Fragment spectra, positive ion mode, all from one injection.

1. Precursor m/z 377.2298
67.0545 9 C5H7+
79.0544 8 C6H7+
81.0699 9 C6H9+
91.0542 13 C7H7+
93.0700 11 C7H9+
95.0856 7 C7H11+
105.0700 11 C8H9+
117.0697 10 C9H9+
119.0855 9 C9H11+
121.1009 5 C9H13+
129.0698 6 C10H9+
131.0857 14 C10H11+
143.0855 7 C11H11+
169.1011 8 C13H13+
209.1150 9
276.1322 6
277.1401 10
377.2302 100 C22H33O5+ (precursor)
Which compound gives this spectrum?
Likely formula C22H32O5 ([M+H]+, ion C22H33O5+). Retention time: 250 s.

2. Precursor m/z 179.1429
56.9652 36
67.0545 37 C5H7+
69.0702 20 C5H9+
73.0286 100
79.0544 30 C6H7+
81.0700 67 C6H9+ (C6H10O lost)
83.0856 11 C6H11+ (C6H8O lost)
91.0542 50 C7H7+ (C5H12O lost)
93.0698 28 C7H9+ (C5H10O lost)
95.0854 44 C7H11+ (C5H8O lost)
97.0649 22 C6H9O+ (C6H10 lost)
105.0697 50 C8H9+ (C4H10O lost)
119.0491 43
119.0855 73 C9H11+ (C3H8O lost)
121.1011 12 C9H13+ (C3H6O lost)
133.1010 41 C10H13+ (C2H6O lost)
161.1322 34 C12H17+ (H2O lost)
179.1416 69 C12H19O+ (precursor)
What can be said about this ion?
Ion formula C12H19O+; adduct and structure open. Retention time: 242 s.

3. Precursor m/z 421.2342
55.0548 1 C4H7+
67.0546 1 C5H7+
79.0543 1 C6H7+
81.0699 3 C6H9+
91.0543 1 C7H7+
93.0699 2 C7H9+
95.0854 2 C7H11+
105.0698 1 C8H9+
107.0854 1 C8H11+
119.0856 1 C9H11+
129.0697 1 C10H9+
131.0855 3 C10H11+
149.0956 1 C10H13O+
161.0961 1 C11H13O+
267.1352 14 C16H20NaO2+
329.1703 1
385.1965 1
421.2342 100 C25H34NaO4+ (precursor)
Identity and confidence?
Best ion formula, uncertain: C25H34NaO4+. Retention time: 243 s.
Chance of each structure for C25H34O4 [M+Na]+: Preussilide B, CC(=O)CC1=C(C)C=C2CC(C)C(O)C(C)C2C1C=C(C)C=C(C)C=CC(=O)O (0.05); CC(=O)CC1=C(C)C=C2CC(C)C(=O)C(C)C2C1C=C(C)C(C)(C)C=CC(=O)O (in silico) (0.04); Preussilide A, CC(C=CC(=O)O)=CC(C)=CC1C(CC(C)O)=C(C)C=C2CC(C)C(=O)C(C)C21 (0.03); something else (0.88)

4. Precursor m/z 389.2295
79.0544 1 C6H7+
81.0700 2 C6H9+
89.0597 2
91.0545 1 C7H7+
93.0696 2 C7H9+
95.0856 1 C7H11+
105.0697 2 C8H9+
109.0648 1 C7H9O+
109.1013 1 C8H13+
119.0855 1 C9H11+
121.1009 1 C9H13+
133.0860 1
145.1011 1 C11H13+
161.0966 2 C11H13O+
219.0987 1 C11H16NaO3+
259.1299 4 C14H20NaO3+
371.2205 1 C21H32NaO4+ (H2O lost)
389.2298 100 C21H34NaO5+ (precursor)
What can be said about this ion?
Likely formula C21H34O5 ([M+Na]+, ion C21H34NaO5+). Retention time: 243 s.
Chance of each structure for C21H34O5 [M+Na]+: CC12CCC(O)CC1CCC1C2C(O)CC2(C)C1CCC2(O)C(=O)CO (0.26); something else (0.74)

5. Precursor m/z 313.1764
67.0546 5 C5H7+
69.0703 5 C5H9+
71.0859 8 C5H11+
79.0543 5 C6H7+
81.0699 10 C6H9+
93.0700 5 C7H9+
95.0856 10 C7H11+
99.0806 8 C6H11O+
105.0698 5 C8H9+
107.0855 5 C8H11+
111.0804 5 C7H11O+
119.0854 5 C9H11+
121.1012 5 C9H13+
133.1011 7 C10H13+
277.2161 8
294.2137 21
295.2216 8
313.1770 100 C18H26NaO3+ (precursor)
What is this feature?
Best ion formula, uncertain: C18H26NaO3+. This spectrum alone may not be enough to confirm it. Retention time: 243 s.

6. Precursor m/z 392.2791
57.0703 13 C4H9+
71.0858 16 C5H11+
81.0700 16 C6H9+
91.0543 10 C7H7+
93.0699 11 C7H9+
95.0491 10 C6H7O+
101.0597 16 C5H9O2+
105.0698 9 C8H9+
109.0647 12 C7H9O+
113.0597 32 C6H9O2+
129.0546 14 C6H9O3+
145.1013 16 C11H13+
149.0234 100 C8H5O3+
150.0267 14
165.0910 10 C10H13O2+
167.0338 10 C8H7O4+
169.1010 11 C13H13+
263.1644 11 C16H23O3+
What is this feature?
Likely formula C23H34O4 ([M+NH4]+, ion C23H38NO4+). Retention time: 251 s.

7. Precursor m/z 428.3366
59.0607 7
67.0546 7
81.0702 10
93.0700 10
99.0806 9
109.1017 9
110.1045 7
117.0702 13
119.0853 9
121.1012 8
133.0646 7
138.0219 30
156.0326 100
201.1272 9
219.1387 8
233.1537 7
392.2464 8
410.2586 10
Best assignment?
Ion formula C24H46NO5+; adduct and structure open. This scan alone may not settle the call. Some main peaks are unassigned, so the spectrum may be mixed. Retention time: 250 s.

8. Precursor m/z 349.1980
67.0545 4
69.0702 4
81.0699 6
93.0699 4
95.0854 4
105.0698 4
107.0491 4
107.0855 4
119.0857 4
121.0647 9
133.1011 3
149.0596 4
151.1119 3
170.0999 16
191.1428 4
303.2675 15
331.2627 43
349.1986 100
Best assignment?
Ion formula C18H30NaO5+; adduct and structure open. This ion alone may not settle the call. Retention time: 247 s.

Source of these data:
Source given for the study: environmental samples
Instrument: Q Exactive
Preparation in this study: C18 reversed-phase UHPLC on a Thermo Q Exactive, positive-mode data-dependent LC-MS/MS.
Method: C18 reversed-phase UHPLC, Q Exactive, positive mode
Data set: EMP 500 Metabolomics
